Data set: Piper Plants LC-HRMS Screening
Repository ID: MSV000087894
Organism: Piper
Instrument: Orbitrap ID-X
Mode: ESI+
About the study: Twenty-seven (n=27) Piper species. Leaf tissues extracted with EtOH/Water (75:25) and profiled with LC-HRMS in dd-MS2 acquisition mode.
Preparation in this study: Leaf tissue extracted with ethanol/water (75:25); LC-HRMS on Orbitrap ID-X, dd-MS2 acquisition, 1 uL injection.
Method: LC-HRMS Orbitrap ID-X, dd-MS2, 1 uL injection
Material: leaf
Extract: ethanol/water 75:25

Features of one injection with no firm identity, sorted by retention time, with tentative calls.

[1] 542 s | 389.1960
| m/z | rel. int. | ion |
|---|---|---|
| 93.0695 | 25 | C7H9+ |
| 113.0230 | 13 | C5H5O3+ |
| 125.0591 | 6 | C7H9O2+ |
| 127.0387 | 24 | C6H7O3+ |
| 131.0854 | 7 | C10H11+ |
| 137.0597 | 12 | C8H9O2+ |
| 139.0387 | 11 | C7H7O3+ |
| 141.0695 | 7 | C11H9+ |
| 143.0850 | 7 | C11H11+ |
| 151.0752 | 52 | C9H11O2+ |
| 159.0805 | 9 | C11H11O+ |
| 161.0598 | 9 | C10H9O2+ |
| 165.0909 | 8 | C10H13O2+ |
| 169.0649 | 6 | C12H9O+ |
| 173.0959 | 11 | C12H13O+ |
| 175.0751 | 15 | C11H11O2+ |
| 175.1117 | 7 | C12H15O+ |
| 177.0916 | 8 | C11H13O2+ |
| 181.0859 | 6 | C10H13O3+ |
| 186.1042 | 7 |  |
| 187.0754 | 15 | C12H11O2+ |
| 188.0832 | 6 |  |
| 189.0908 | 18 | C12H13O2+ |
| 201.0912 | 14 | C13H13O2+ |
| 202.0984 | 10 |  |
| 203.1066 | 10 | C13H15O2+ |
| 210.1039 | 5 |  |
| 215.1068 | 12 | C14H15O2+ |
| 216.1142 | 7 |  |
| 217.1225 | 100 | C14H17O2+ |
| 229.1225 | 11 | C15H17O2+ |
| 231.1381 | 24 | C15H19O2+ |
| 241.1230 | 14 |  |
| 243.1380 | 10 | C16H19O2+ |
| 265.1217 | 6 |  |
| 279.1378 | 12 | C19H19O2+ |
Interpretation: Likely formula C22H28O6 ([M+H]+, ion C22H29O6+). Confidence 0.83.

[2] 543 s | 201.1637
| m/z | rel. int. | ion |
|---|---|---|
| 55.0541 | 14 | C4H7+ |
| 55.9343 | 100 |  |
| 56.9347 | 27 |  |
| 57.0698 | 6 | C4H9+ |
| 67.0540 | 13 | C5H7+ |
| 69.0697 | 9 | C5H9+ |
| 72.9369 | 41 |  |
| 79.0540 | 27 | C6H7+ |
| 81.0697 | 32 | C6H9+ |
| 90.9474 | 41 |  |
| 91.0540 | 32 | C7H7+ |
| 93.0696 | 20 | C7H9+ |
| 95.0853 | 22 | C7H11+ |
| 96.9607 | 9 |  |
| 100.9564 | 7 |  |
| 105.0696 | 40 | C8H9+ |
| 107.0853 | 21 | C8H11+ |
| 107.9503 | 8 |  |
| 113.9636 | 48 |  |
| 114.9481 | 9 |  |
| 115.0540 | 9 | C9H7+ |
| 117.0698 | 21 | C9H9+ |
| 119.0854 | 21 | C9H11+ |
| 121.1009 | 9 | C9H13+ |
| 128.9508 | 10 |  |
| 129.9518 | 11 |  |
| 130.0780 | 7 |  |
| 131.0854 | 41 | C10H11+ |
| 131.9743 | 11 |  |
| 133.1012 | 11 | C10H13+ |
| 135.9455 | 7 |  |
| 143.0857 | 7 | C11H11+ |
| 144.0935 | 9 |  |
| 145.1011 | 48 | C11H13+ |
| 157.1009 | 6 | C12H13+ |
| 159.1168 | 34 | C12H15+ |
Interpretation: Tentative composition C15H21+. Confidence 0.76.

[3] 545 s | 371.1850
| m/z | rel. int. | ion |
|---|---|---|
| 105.0699 | 4 |  |
| 115.0543 | 4 |  |
| 121.0649 | 4 | C8H9O+ |
| 133.0649 | 25 | C9H9O+ |
| 135.0807 | 5 | C9H11O+ |
| 150.0677 | 6 |  |
| 151.0755 | 26 | C9H11O2+ |
| 154.0625 | 6 |  |
| 161.0598 | 19 | C10H9O2+ |
| 162.0677 | 24 | C10H10O2+• |
| 163.0755 | 11 | C10H11O2+ |
| 164.0834 | 5 |  |
| 165.0913 | 31 | C10H13O2+ |
| 167.0707 | 5 | C9H11O3+ |
| 176.0835 | 14 | C11H12O2+• |
| 177.0550 | 5 | C10H9O3+ |
| 177.0915 | 4 | C11H13O2+ |
| 178.0628 | 14 | C10H10O3+• |
| 178.0991 | 5 |  |
| 179.0706 | 25 | C10H11O3+ |
| 179.1072 | 5 | C11H15O2+ |
| 181.0862 | 5 | C10H13O3+ |
| 192.0783 | 20 | C11H12O3+• |
| 193.0862 | 25 | C11H13O3+ |
| 202.0990 | 7 |  |
| 218.0942 | 14 | C13H14O3+• |
| 233.1180 | 5 |  |
| 252.0784 | 4 |  |
| 255.1019 | 10 | C16H15O3+ |
| 283.0971 | 41 |  |
| 284.1048 | 5 |  |
| 287.1284 | 21 |  |
| 299.1284 | 12 | C18H19O4+ |
| 313.1441 | 6 | C19H21O4+ |
| 315.1231 | 81 | C18H19O5+ |
| 330.1463 | 100 | C19H22O5+• |
Interpretation: Likely formula C22H26O5 ([M+H]+, ion C22H27O5+). Confidence 0.79.

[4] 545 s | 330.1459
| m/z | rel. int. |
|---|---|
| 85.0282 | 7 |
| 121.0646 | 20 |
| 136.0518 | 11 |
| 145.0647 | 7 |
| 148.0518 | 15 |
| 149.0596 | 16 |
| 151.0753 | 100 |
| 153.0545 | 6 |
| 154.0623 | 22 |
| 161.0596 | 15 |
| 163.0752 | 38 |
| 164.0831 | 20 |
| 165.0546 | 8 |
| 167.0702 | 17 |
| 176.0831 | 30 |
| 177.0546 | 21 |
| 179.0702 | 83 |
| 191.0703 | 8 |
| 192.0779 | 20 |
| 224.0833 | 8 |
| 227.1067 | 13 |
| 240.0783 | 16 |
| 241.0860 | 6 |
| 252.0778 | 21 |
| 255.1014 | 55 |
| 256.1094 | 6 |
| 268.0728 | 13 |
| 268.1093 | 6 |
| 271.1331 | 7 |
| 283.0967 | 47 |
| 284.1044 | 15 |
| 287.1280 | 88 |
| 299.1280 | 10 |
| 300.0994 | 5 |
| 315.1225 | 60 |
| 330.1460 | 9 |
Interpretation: Mass differences fit C2H6O to 284.1044. Small ions: 167.0702 C9H11O3+, 153.0545 C8H9O3+, 151.0753 C9H11O2+, 121.0646 C8H9O+, 85.0282 C4H5O2+. Formula candidates: C17H20N3O4+, score 0.09. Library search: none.

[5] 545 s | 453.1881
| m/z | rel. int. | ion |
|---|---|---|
| 133.0648 | 13 | C9H9O+ |
| 151.0754 | 6 | C9H11O2+ |
| 161.0597 | 22 | C10H9O2+ |
| 162.0675 | 13 | C10H10O2+• |
| 165.0911 | 14 | C10H13O2+ |
| 178.0626 | 5 |  |
| 179.0704 | 4 | C10H11O3+ |
| 192.0781 | 6 |  |
| 193.0860 | 42 | C11H13O3+ |
| 218.0942 | 4 |  |
| 233.1176 | 5 | C14H17O3+ |
| 283.0970 | 7 | C17H15O4+ |
| 315.1229 | 20 | C18H19O5+ |
| 330.1459 | 100 | C19H22O5+• |
| 337.1045 | 4 | C18H18NaO5+ |
Interpretation: Likely formula C24H30O7 ([M+Na]+, ion C24H30NaO7+). Confidence 0.97.
Candidates for C24H30O7 [M+Na]+, with the chance of each: Piperkadsin b, C=CCC1(C(C)C(OC(C)=O)c2ccc(OC)c(OC)c2)C=C(OC)C(OC)=CC1=O (0.19) | C=CCc1cc(OC)c(OC)cc1OC(C)C(OC(C)=O)c1ccc(OC)c(OC)c1 (0.15) | C=CCc1ccc(OC)c(OC(C)C(OC(C)=O)c2ccc(OC)c(OC)c2)c1OC (0.04) | other (0.62)

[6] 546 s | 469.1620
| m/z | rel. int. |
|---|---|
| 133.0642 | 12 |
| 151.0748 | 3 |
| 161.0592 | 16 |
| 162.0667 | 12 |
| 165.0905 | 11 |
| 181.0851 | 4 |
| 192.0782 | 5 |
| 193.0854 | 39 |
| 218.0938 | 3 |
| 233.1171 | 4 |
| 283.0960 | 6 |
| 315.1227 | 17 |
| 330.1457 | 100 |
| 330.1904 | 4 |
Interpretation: Formula: undetermined. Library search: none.

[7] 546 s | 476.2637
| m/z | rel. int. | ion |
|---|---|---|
| 133.0648 | 8 | C9H9O+ |
| 151.0755 | 5 | C9H11O2+ |
| 161.0598 | 13 | C10H9O2+ |
| 162.0676 | 9 |  |
| 165.0912 | 10 | C10H13O2+ |
| 167.0704 | 8 | C9H11O3+ |
| 178.0625 | 3 |  |
| 179.0704 | 4 | C10H11O3+ |
| 192.0780 | 5 |  |
| 193.0860 | 30 | C11H13O3+ |
| 218.0941 | 3 |  |
| 233.1177 | 4 | C14H17O3+ |
| 283.0970 | 6 |  |
| 315.1228 | 17 | C18H19O5+ |
| 330.1458 | 100 | C19H22O5+• |
Interpretation: Likely formula C26H34O7 ([M+NH4]+, ion C26H38NO7+). Confidence 0.83.

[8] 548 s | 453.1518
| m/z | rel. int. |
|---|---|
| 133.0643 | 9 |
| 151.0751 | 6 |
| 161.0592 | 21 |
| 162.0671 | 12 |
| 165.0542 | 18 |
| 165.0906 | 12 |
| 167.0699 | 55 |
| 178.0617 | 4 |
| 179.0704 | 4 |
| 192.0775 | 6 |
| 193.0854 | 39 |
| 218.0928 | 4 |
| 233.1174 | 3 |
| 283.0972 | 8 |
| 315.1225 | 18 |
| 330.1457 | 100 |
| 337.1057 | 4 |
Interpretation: Formula candidates: C23H26NaO8+, score 0.13. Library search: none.

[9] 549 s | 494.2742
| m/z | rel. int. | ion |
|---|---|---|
| 103.0538 | 6 | C8H7+ |
| 135.0802 | 14 | C9H11O+ |
| 151.0752 | 62 | C9H11O2+ |
| 165.0547 | 4 |  |
| 167.0702 | 32 | C9H11O3+ |
| 181.0859 | 100 | C10H13O3+ |
| 187.0764 | 4 |  |
| 191.1061 | 7 | C12H15O2+ |
| 202.0989 | 5 |  |
| 229.1226 | 5 | C15H17O2+ |
| 239.1070 | 5 | C16H15O2+ |
| 240.1150 | 4 |  |
| 241.1225 | 5 | C16H17O2+ |
| 243.1386 | 7 |  |
| 256.1094 | 3 |  |
| 265.1225 | 7 | C18H17O2+ |
| 279.1021 | 5 |  |
| 279.1385 | 17 |  |
| 283.0971 | 9 |  |
| 284.1054 | 17 |  |
| 307.1337 | 7 |  |
| 316.1296 | 3 |  |
| 325.1444 | 10 |  |
| 339.1588 | 4 |  |
Interpretation: Tentative composition C26H40NO8+. Another ion of the same compound would help confirm this. Confidence 0.67.

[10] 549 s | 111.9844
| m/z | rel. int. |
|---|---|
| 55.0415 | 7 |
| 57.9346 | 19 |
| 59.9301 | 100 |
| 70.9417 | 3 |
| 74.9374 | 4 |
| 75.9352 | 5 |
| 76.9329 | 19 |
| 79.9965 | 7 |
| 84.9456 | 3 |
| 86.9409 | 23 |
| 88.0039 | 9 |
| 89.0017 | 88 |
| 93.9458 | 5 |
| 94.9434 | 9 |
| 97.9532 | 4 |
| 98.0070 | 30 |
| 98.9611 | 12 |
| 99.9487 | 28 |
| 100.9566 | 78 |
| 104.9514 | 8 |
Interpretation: Reads as inorganic or metal-containing ion. Confidence 0.80.

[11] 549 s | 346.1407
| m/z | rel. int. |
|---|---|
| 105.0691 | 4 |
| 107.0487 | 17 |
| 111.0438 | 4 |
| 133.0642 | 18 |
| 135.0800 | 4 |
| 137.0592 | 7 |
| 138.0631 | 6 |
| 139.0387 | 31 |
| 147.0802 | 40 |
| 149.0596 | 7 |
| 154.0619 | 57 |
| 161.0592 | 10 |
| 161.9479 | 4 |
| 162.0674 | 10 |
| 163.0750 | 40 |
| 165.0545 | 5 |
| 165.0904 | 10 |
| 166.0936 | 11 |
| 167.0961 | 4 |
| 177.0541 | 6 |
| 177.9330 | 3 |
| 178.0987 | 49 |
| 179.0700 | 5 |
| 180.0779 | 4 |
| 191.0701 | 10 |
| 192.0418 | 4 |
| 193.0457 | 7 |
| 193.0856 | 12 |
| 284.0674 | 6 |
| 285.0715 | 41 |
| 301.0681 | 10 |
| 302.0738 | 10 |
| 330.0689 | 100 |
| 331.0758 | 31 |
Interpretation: Small ions: 139.0387 C7H7O3+, 107.0487 C7H7O+. Formula: undetermined. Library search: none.

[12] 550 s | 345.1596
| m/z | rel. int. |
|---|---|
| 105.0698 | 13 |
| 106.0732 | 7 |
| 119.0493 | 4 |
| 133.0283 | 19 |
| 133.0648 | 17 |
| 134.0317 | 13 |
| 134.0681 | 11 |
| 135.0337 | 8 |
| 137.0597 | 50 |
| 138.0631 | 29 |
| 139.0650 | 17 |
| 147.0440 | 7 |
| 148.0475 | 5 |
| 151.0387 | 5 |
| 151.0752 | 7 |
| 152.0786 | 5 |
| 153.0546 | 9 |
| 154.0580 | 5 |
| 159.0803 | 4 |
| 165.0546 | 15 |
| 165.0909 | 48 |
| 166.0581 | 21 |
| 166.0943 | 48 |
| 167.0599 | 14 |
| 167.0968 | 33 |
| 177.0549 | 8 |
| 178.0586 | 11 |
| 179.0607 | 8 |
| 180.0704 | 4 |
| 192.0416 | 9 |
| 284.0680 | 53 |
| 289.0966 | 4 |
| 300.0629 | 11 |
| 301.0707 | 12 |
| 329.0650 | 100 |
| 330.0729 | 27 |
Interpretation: Small ions: 165.0909 C10H13O2+, 151.0752 C9H11O2+, 137.0597 C8H9O2+, 105.0698 C8H9+. Formula: undetermined. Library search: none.

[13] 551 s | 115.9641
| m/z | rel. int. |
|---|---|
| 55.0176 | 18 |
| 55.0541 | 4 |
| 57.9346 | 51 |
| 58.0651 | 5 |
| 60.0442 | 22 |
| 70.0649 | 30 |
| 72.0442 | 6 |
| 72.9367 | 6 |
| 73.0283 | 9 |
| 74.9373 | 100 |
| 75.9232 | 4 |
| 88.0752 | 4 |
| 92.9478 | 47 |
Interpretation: Probably not a sample metabolite as such: nickel adduct ion, NiC2H4NO+. Confidence 0.86.

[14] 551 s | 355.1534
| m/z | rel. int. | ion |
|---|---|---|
| 75.0436 | 44 | C3H7O2+ |
| 123.0433 | 7 | C7H7O2+ |
| 131.0489 | 7 | C9H7O+ |
| 133.0644 | 24 | C9H9O+ |
| 135.0436 | 34 | C8H7O2+ |
| 135.0800 | 7 | C9H11O+ |
| 147.0435 | 6 | C9H7O2+ |
| 148.0513 | 11 | C9H8O2+• |
| 149.0229 | 6 | C8H5O3+ |
| 149.0592 | 22 | C9H9O2+ |
| 151.0749 | 16 | C9H11O2+ |
| 154.0621 | 16 | C8H10O3+• |
| 161.0593 | 19 | C10H9O2+ |
| 162.0671 | 18 | C10H10O2+• |
| 163.0749 | 17 | C10H11O2+ |
| 165.0543 | 12 | C9H9O3+ |
| 165.0906 | 18 | C10H13O2+ |
| 167.0701 | 10 | C9H11O3+ |
| 178.0621 | 16 | C10H10O3+• |
| 179.0700 | 38 | C10H11O3+ |
| 181.0856 | 8 | C10H13O3+ |
| 192.0775 | 16 | C11H12O3+• |
| 193.0855 | 17 | C11H13O3+ |
| 201.0904 | 9 | C13H13O2+ |
| 217.0857 | 8 | C13H13O3+ |
| 218.0933 | 14 | C13H14O3+• |
| 233.1172 | 10 | C14H17O3+ |
| 237.0539 | 12 | C15H9O3+ |
| 239.0694 | 9 | C15H11O3+ |
| 245.0809 | 6 | C14H13O4+ |
| 267.0647 | 41 | C16H11O4+ |
| 271.0962 | 14 | C16H15O4+ |
| 281.1172 | 16 | C18H17O3+ |
| 299.0911 | 42 | C17H15O5+ |
| 314.1147 | 100 | C18H18O5+• |
| 355.1537 | 9 | C21H23O5+ (precursor) |
Interpretation: Likely formula C21H22O5 ([M+H]+, ion C21H23O5+). Confidence 0.75.

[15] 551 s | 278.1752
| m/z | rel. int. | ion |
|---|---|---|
| 57.0697 | 100 | C4H9+ |
| 58.0661 | 4 |  |
| 74.0962 | 94 | C4H12N+ |
| 82.0650 | 4 | C5H8N+ |
| 100.0754 | 26 | C5H10NO+ |
| 103.0540 | 12 | C8H7+ |
| 131.0491 | 80 | C9H7O+ |
| 133.0648 | 6 | C9H9O+ |
| 135.0442 | 14 | C8H7O2+ |
| 147.0803 | 23 | C10H11O+ |
| 156.1382 | 25 | C9H18NO+ |
| 161.0597 | 58 | C10H9O2+ |
| 205.0862 | 6 | C12H13O3+ |
| 233.0342 | 4 |  |
| 265.1002 | 4 |  |
Interpretation: [M+H]+ of C16H23NO3; best candidate, uncertain: 5-(1,3-benzodioxol-5-yl)-N-(2-methylpropyl)pentanamide, CC(C)CNC(=O)CCCCc1ccc2c(c1)OCO2. Class: Benzodioxoles. Confidence 0.58.
Candidates for C16H23NO3 [M+H]+, with the chance of each: 5-(1,3-benzodioxol-5-yl)-N-(2-methylpropyl)pentanamide, CC(C)CNC(=O)CCCCc1ccc2c(c1)OCO2 (0.58) | other (0.42)

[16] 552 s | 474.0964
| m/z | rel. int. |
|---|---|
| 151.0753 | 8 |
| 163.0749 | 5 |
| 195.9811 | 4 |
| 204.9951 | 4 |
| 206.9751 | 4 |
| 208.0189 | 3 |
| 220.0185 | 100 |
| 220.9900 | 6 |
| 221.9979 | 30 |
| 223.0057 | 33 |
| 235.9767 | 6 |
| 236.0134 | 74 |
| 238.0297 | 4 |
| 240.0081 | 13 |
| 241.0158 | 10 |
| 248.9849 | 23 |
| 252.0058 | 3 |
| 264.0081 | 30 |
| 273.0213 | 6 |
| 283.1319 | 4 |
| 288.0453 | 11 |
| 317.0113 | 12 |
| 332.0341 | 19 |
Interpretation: Small ions: 151.0753 C9H11O2+. Formula candidates: C21H20N3O8S+, score 0.47. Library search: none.
